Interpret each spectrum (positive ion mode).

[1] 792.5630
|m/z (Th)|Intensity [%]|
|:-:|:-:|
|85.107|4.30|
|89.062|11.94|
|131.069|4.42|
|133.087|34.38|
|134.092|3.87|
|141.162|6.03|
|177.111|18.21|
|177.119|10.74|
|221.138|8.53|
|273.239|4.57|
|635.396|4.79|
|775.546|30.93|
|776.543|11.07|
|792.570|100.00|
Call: Best ion formula, uncertain: C38H82NO15+. RT 579 s.
Peaks: 133.087 C6H13O3+ | 141.162 C10H21+ | 177.111 C8H17O4+ | 221.138 C10H21O5+ | 775.546 C38H79O15+ loss of NH3 | 776.543 C37H78NO15+ loss of CH4 | 792.570 precursor

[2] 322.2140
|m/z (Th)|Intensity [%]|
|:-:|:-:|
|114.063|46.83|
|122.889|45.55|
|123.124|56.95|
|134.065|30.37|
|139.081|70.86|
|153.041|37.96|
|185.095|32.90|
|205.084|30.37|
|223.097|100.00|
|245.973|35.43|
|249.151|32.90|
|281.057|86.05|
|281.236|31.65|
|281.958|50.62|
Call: Reads as siloxane background ion. This scan alone may not settle the call. RT 748 s.

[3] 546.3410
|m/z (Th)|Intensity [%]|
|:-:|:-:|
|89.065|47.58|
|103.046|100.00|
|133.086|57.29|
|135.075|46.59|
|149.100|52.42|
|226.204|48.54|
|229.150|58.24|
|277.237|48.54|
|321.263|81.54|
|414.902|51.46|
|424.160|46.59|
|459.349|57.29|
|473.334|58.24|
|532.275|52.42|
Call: Best ion formula, uncertain: C31H48NO7+. This scan alone may not settle the call. RT 576 s.

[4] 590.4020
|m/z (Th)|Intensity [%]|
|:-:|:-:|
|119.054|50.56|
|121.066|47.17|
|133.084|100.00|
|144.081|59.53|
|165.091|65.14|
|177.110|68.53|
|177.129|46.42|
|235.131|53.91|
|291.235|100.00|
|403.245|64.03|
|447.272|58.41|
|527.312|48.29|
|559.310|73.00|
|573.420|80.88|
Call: Best ion formula, uncertain: C34H56NO7+. This scan alone may not settle the call. RT 623 s.

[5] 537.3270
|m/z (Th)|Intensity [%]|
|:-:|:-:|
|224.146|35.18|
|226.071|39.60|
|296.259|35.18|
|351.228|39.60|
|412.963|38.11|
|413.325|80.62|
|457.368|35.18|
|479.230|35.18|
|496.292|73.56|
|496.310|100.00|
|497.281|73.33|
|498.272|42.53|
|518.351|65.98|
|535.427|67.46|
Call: Reads as siloxane background ion. This scan alone may not settle the call. RT 777 s.

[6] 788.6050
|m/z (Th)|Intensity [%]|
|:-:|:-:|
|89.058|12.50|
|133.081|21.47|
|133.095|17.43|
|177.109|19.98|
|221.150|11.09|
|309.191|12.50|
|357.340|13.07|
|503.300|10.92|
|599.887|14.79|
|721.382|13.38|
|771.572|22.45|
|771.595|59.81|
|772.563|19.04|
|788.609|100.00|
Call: The ion is C40H86NO13+. This scan alone may not settle the call. RT 738 s.

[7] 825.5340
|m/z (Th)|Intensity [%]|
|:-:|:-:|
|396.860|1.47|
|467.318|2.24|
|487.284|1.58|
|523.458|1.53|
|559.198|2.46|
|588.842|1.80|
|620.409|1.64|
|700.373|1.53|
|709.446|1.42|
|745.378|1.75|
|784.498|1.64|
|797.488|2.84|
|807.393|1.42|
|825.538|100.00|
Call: Best ion formula, uncertain: C40H82KO14+. Another ion of the same compound would help confirm this. RT 698 s.

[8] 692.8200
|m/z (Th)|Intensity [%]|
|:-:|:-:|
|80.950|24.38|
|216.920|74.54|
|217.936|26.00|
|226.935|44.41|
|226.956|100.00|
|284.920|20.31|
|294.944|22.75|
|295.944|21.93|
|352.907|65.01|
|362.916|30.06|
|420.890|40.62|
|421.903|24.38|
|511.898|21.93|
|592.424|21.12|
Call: Reads as inorganic or metal-containing ion. RT 990 s.

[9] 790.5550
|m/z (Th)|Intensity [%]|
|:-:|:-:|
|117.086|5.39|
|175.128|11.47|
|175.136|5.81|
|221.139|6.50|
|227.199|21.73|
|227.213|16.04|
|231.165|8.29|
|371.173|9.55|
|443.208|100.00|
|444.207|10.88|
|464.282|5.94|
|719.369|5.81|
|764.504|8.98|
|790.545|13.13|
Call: Best ion formula, uncertain: C38H80NO15+. This scan alone may not settle the call. Much of the strong signal is not assigned to this ion. RT 606 s.

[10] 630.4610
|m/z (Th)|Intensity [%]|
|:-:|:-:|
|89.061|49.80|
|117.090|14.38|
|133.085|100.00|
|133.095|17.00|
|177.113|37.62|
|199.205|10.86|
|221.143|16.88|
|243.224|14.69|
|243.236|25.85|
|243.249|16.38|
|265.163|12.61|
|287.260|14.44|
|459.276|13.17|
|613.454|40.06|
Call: Best ion formula, uncertain: C34H64NO9+. RT 606 s.
Peaks: 117.090 C6H13O2+ | 199.205 C13H27O+ | 265.163 C12H25O6+

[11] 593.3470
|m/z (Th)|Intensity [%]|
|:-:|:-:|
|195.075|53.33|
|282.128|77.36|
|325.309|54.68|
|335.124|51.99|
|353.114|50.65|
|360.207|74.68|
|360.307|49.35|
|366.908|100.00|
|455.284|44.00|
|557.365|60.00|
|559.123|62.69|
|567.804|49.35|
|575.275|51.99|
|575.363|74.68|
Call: Best ion formula, uncertain: C31H54KO8+. Another ion of the same compound would help confirm this. RT 574 s.

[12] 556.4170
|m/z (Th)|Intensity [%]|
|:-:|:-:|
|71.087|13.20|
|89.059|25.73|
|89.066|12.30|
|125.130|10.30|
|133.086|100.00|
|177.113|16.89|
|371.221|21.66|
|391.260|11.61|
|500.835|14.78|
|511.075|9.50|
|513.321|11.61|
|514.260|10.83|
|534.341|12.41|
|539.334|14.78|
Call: Best ion formula, uncertain: C31H58NO7+. This scan alone may not settle the call. RT 610 s.

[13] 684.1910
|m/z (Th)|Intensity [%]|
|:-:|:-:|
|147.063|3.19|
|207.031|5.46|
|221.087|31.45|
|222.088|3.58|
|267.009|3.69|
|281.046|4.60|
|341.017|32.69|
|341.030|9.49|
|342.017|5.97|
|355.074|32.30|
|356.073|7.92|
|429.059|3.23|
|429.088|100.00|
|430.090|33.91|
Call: Reads as siloxane background ion. RT 863 s.

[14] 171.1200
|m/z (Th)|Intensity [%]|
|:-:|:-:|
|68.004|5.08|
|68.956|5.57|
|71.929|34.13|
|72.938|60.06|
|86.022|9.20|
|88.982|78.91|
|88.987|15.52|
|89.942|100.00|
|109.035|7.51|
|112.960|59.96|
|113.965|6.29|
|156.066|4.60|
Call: Reads as inorganic or metal-containing ion. RT 998 s.

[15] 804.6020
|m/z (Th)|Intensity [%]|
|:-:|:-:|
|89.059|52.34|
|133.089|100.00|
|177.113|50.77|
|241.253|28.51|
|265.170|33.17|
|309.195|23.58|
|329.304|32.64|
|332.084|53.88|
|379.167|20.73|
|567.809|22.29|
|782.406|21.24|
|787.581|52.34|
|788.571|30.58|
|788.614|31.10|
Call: Best ion formula, uncertain: C40H86NO14+. Class: Organooxygen compounds. This scan alone may not settle the call. RT 690 s.
Peaks: 89.059 C4H9O2+ | 177.113 C8H17O4+ | 241.253 C16H33O+ | 329.304 C20H41O3+ | 332.084 C9H18NO12+ | 787.581 C40H83O14+ loss of NH3 | 788.571 C39H82NO14+ loss of CH4

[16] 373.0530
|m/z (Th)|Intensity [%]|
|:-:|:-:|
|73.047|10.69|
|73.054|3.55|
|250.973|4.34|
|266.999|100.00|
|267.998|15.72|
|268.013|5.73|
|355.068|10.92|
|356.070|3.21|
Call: Reads as siloxane background ion. RT 669 s.

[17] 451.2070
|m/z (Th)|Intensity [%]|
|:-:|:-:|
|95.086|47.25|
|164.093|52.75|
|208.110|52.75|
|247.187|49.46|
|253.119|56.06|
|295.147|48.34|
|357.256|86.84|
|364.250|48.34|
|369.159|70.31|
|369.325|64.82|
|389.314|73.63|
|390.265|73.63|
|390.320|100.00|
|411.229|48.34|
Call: Best ion formula, uncertain: C21H26F3N6O2+. RT 547 s.

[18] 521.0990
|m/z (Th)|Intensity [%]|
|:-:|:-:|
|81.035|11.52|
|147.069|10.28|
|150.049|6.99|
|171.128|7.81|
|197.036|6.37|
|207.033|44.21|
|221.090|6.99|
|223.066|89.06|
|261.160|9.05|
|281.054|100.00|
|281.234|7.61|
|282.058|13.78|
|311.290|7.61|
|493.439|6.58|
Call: Reads as siloxane background ion. RT 786 s.

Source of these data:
Source given for the study: cover crops
Study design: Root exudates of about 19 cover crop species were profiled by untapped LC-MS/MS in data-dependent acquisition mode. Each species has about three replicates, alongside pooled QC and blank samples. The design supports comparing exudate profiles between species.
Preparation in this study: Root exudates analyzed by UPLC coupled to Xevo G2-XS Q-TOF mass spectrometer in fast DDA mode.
Material: root exudate
Dataset: CoverCrop RootExudates LCMS/MS DDA
